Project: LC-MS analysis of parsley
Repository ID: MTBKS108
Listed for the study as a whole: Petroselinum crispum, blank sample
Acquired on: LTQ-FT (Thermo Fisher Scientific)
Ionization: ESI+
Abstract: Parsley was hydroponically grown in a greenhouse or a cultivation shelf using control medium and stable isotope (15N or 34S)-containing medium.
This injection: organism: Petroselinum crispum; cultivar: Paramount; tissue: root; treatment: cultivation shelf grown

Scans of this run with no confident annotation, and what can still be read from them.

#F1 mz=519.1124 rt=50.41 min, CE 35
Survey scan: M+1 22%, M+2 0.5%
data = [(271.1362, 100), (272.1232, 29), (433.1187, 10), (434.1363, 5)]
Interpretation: Ion formula probably C24H23O13+. This scan alone may not settle the call.

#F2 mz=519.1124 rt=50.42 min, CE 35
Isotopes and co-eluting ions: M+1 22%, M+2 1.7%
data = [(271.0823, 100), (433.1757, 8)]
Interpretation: Ion formula probably C24H23O13+. This scan alone may not settle the call. Estimated probability 0.78.
Structure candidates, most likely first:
13% O=C(O)CC(=O)OCC1OC(Oc2cc(O)c3c(=O)cc(-c4ccc(O)cc4)oc3c2)C(O)C(O)C1O as [M+H]+
7% Malonylgenistin, O=C(O)CC(=O)OCC1OC(Oc2cc(O)c3c(=O)c(-c4ccc(O)cc4)coc3c2)C(O)C(O)C1O as [M+H]+
7% Pelargonidin 3-O-(6-O-malonyl-glucoside), O=C(O)CC(=O)OCC1OC(Oc2cc3c(O)cc(O)cc3[o+]c2-c2ccc(O)cc2)C(O)C(O)C1O as [M]+
73% other
Peak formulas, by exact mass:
271.0823: C12H15O7+

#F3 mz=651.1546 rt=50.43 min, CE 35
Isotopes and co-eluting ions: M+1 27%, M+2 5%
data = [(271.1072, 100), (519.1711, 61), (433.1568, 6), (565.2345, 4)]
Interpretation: Tentative formulas, best first: C23H32N4O16P+ (82% of fragment height).

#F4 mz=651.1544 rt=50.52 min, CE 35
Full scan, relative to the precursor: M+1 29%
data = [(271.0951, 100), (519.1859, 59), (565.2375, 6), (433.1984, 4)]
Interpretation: Tentative formulas, best first: C23H32N4O16P+ (77% of fragment height).

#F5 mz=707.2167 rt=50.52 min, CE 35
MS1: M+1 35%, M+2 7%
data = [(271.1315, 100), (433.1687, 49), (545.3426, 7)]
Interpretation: Tentative formulas, best first: C31H40NaO17+ (79% of fragment height); C32H36N4NaO13+ (79% of fragment height).

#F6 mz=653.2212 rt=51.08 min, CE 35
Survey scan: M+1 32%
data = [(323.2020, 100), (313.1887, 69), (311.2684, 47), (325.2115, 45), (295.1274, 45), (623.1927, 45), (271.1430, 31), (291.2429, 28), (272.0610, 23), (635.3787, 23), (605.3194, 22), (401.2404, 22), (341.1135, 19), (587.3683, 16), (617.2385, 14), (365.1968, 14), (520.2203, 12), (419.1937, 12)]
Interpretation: Not annotated.

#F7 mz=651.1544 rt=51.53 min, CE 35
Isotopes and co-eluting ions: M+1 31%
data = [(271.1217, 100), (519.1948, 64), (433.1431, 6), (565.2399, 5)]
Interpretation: Composition C29H31O17+; not identified further. This scan alone may not settle the call. Some main peaks are unassigned, so the spectrum may be mixed.

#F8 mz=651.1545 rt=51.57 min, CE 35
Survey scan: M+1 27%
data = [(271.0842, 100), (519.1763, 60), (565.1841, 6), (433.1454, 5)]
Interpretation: Composition C29H31O17+; not identified further. This scan alone may not settle the call. Some main peaks are unassigned, so the spectrum may be mixed.

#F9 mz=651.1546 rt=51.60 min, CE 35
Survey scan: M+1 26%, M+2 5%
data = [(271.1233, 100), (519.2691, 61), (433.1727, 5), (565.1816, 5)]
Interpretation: Composition C29H31O17+; not identified further. This scan alone may not settle the call. Some main peaks are unassigned, so the spectrum may be mixed.

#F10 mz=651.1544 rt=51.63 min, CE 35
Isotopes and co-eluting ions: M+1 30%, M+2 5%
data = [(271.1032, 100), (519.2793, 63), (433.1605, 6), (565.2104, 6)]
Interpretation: Composition C29H31O17+; not identified further. This scan alone may not settle the call. Estimated probability 0.98.
Peak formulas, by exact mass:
271.1032: C9H19O9+

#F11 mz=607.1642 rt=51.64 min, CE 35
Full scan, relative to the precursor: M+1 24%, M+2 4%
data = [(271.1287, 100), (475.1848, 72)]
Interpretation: Ion formula probably C28H31O15+. This scan alone may not settle the call. Some main peaks are unassigned, so the spectrum may be mixed.

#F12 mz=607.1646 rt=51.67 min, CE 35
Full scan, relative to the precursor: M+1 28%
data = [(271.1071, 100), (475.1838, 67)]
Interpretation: Ion formula probably C28H31O15+. This scan alone may not settle the call. Some main peaks are unassigned, so the spectrum may be mixed.

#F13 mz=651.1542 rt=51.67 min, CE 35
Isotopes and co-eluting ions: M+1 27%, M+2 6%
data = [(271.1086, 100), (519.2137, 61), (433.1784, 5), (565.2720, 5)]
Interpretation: Composition C29H31O17+; not identified further. This scan alone may not settle the call. Some main peaks are unassigned, so the spectrum may be mixed.

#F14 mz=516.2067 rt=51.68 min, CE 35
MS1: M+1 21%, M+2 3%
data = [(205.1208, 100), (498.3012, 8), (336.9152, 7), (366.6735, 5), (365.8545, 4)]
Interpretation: Tentative formulas, best first: C19H40N3O7P2S+ (41% of fragment height).

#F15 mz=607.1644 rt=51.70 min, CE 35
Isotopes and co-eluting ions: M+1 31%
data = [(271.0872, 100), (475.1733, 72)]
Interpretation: Ion formula probably C28H31O15+. This scan alone may not settle the call. Some main peaks are unassigned, so the spectrum may be mixed.
